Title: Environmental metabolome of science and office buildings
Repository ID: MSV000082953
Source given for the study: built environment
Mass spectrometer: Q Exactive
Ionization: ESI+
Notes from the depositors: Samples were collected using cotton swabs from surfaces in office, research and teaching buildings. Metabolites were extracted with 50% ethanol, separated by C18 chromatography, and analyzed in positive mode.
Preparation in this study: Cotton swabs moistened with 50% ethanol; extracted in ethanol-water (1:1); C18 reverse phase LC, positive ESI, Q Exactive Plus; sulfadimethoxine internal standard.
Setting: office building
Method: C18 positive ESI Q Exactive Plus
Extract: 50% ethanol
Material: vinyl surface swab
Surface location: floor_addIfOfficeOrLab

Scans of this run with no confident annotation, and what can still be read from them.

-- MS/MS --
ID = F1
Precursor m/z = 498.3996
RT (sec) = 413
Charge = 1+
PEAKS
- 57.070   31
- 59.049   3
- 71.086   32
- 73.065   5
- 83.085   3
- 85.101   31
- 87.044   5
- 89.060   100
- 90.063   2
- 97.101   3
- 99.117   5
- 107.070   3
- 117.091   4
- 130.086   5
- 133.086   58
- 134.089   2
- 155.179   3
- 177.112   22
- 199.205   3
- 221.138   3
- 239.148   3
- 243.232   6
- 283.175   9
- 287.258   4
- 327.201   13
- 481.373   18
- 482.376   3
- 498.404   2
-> [M+NH4]+ of C25H52O8; a weak lead is CCCCCCCCCCCOCCOCCOCCOCCOCCOCCOCCO or something close to it. Class: Organooxygen compounds.
Candidates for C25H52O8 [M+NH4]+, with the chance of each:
CCCCCCCCCCOCC(C)OCCOCCOCCOCCOCCOCCO, p=0.30
CCCCCCCCCCCOCCOCCOCCOCCOCCOCCOCCO, p=0.12
other, p=0.58
Peak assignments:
57.070: C4H9+
71.086: C5H11+
73.065: C4H9O+
85.101: C6H13+
87.044: C4H7O2+
89.060: C4H9O2+
99.117: C7H15+
133.086: C6H13O3+
177.112: C8H17O4+
243.232: C15H31O2+
283.175: C12H27O7+
327.201: C14H31O8+
481.373: C25H53O8+
498.404: C25H56NO8+ precursor

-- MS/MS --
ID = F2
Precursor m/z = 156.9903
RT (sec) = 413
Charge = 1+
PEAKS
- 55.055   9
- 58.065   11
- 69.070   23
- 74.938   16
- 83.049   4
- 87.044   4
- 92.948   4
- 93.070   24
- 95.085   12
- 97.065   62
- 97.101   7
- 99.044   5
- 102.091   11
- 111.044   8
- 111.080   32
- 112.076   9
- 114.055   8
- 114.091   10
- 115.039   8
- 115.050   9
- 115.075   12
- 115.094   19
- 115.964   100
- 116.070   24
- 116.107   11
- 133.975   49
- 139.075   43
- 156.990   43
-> Reads as inorganic or metal-containing ion. A better scan would help confirm this.

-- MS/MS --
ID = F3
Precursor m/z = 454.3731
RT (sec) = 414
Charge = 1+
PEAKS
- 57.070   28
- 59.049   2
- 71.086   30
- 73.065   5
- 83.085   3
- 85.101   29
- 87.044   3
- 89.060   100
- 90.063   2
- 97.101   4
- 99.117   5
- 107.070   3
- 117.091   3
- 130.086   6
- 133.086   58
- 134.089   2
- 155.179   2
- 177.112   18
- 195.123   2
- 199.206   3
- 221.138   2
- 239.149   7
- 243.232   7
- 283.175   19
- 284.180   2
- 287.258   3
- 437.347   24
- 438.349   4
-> [M+NH4]+ of C23H48O7; a weak lead is CCCCCCCCCCCOCCOCCOCCOCCOCCOCCO or something close to it. Class: Organooxygen compounds.
Candidates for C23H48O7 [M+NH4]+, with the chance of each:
CCCCCCCCCCCOCCOCCOCCOCCOCCOCCO, p=0.67
other, p=0.33
Peak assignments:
57.070: C4H9+
71.086: C5H11+
73.065: C4H9O+
85.101: C6H13+
89.060: C4H9O2+
99.117: C7H15+
133.086: C6H13O3+
177.112: C8H17O4+
239.149: C10H23O6+
243.232: C15H31O2+
283.175: C12H27O7+
437.347: C23H49O7+

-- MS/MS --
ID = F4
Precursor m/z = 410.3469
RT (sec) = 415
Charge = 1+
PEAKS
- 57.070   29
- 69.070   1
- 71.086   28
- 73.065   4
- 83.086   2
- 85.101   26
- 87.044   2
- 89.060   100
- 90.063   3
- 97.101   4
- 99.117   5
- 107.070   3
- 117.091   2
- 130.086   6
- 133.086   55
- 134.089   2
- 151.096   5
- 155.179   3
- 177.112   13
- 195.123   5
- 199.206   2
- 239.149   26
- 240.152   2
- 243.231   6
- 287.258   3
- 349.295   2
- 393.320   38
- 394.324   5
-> [M+NH4]+ of C21H44O6; a weak lead is 2-[2-[2-[2-(2-undecoxyethoxy)ethoxy]ethoxy]ethoxy]ethanol, CCCCCCCCCCCOCCOCCOCCOCCOCCO or something close to it. Class: Organooxygen compounds.
Candidates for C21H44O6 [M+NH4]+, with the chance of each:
2-[2-[2-[2-(2-undecoxyethoxy)ethoxy]ethoxy]ethoxy]ethanol, CCCCCCCCCCCOCCOCCOCCOCCOCCO, p=0.57
CC(C)CCCCCCCCOCCOCCOCCOCCOCCO, p=0.06
CCCCCCCC(C)CCOCCOCCOCCOCCOCCO, p=0.05
CCC(C)CCCCCCCOCCOCCOCCOCCOCCO, p=0.05
other, p=0.27
Peak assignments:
57.070: C4H9+
71.086: C5H11+
73.065: C4H9O+
85.101: C6H13+
97.101: C7H13+
99.117: C7H15+
151.096: C6H15O4+
195.123: C8H19O5+
239.149: C10H23O6+
393.320: C21H45O6+

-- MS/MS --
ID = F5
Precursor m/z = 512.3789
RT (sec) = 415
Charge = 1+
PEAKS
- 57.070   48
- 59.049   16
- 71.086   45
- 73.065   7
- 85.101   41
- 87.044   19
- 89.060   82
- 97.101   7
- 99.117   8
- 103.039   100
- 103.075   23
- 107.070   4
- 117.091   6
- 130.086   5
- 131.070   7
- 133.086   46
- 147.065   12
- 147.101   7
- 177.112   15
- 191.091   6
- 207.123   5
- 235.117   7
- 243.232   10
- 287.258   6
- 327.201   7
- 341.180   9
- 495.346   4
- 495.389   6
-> Tentative composition C25H54NO9+.
Peak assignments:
57.070: C4H9+
59.049: C3H7O+
71.086: C5H11+
73.065: C4H9O+
85.101: C6H13+
87.044: C4H7O2+
89.060: C4H9O2+
97.101: C7H13+
99.117: C7H15+
103.039: C4H7O3+
103.075: C5H11O2+
107.070: C4H11O3+
117.091: C6H13O2+
131.070: C6H11O3+
133.086: C6H13O3+
147.065: C6H11O4+
147.101: C7H15O3+
177.112: C8H17O4+
191.091: C8H15O5+
207.123: C9H19O5+
235.117: C10H19O6+
243.232: C15H31O2+
287.258: C17H35O3+
327.201: C14H31O8+
341.180: C14H29O9+

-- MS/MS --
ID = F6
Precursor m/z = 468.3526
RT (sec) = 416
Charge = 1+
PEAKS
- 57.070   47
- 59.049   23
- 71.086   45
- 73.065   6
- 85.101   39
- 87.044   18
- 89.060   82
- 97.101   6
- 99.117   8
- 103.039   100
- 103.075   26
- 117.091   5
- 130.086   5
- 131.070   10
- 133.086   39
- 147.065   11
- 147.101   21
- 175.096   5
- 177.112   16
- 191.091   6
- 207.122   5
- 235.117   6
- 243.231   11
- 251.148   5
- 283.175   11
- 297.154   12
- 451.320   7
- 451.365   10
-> [M+NH4]+ of C23H46O8; a weak lead is CCCCCCCCCCCOCCOCCOCCOCCOCCOCC(=O)O or something close to it.
Candidates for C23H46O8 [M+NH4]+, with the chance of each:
CCCCCCCCCCCOCCOCCOCCOCCOCCOCC(=O)O, p=0.56
other, p=0.44
Peak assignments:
57.070: C4H9+
59.049: C3H7O+
71.086: C5H11+
73.065: C4H9O+
85.101: C6H13+
87.044: C4H7O2+
89.060: C4H9O2+
97.101: C7H13+
99.117: C7H15+
103.039: C4H7O3+
103.075: C5H11O2+
117.091: C6H13O2+
131.070: C6H11O3+
133.086: C6H13O3+
147.065: C6H11O4+
147.101: C7H15O3+
175.096: C8H15O4+
177.112: C8H17O4+
191.091: C8H15O5+
207.122: C9H19O5+
235.117: C10H19O6+
243.231: C15H31O2+
251.148: C11H23O6+
283.175: C12H27O7+
297.154: C12H25O8+

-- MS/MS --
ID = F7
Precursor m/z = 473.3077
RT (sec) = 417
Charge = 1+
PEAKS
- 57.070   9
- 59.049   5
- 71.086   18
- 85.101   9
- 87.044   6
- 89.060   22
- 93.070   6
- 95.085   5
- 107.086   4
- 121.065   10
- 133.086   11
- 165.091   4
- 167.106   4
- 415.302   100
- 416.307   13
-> Low-mass fragments fit 133.086 C6H13O3+, 121.065 C8H9O+, 93.070 C7H9+, 89.060 C4H9O2+, 87.044 C4H7O2+, 85.101 C6H13+, 71.086 C5H11+, 57.070 C4H9+.

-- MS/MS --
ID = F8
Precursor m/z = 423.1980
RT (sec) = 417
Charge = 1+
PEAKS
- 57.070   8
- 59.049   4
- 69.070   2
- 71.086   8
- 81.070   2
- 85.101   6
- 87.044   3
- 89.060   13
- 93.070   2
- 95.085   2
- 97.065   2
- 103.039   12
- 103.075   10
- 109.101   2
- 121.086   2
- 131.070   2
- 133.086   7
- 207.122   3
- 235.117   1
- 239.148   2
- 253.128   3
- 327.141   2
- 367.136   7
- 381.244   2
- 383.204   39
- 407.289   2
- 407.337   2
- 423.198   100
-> Tentative composition C20H32NaO8+.
Peak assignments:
57.070: C4H9+
59.049: C3H7O+
69.070: C5H9+
71.086: C5H11+
81.070: C6H9+
85.101: C6H13+
87.044: C4H7O2+
89.060: C4H9O2+
93.070: C7H9+
95.085: C7H11+
97.065: C6H9O+
103.039: C4H7O3+
103.075: C5H11O2+
109.101: C8H13+
121.086: C5H13O3+
131.070: C6H11O3+
133.086: C6H13O3+
207.122: C9H19O5+
239.148: C10H23O6+
253.128: C10H21O7+
327.141: C14H24NaO7+
367.136: C16H24NaO8+
423.198: C20H32NaO8+ precursor
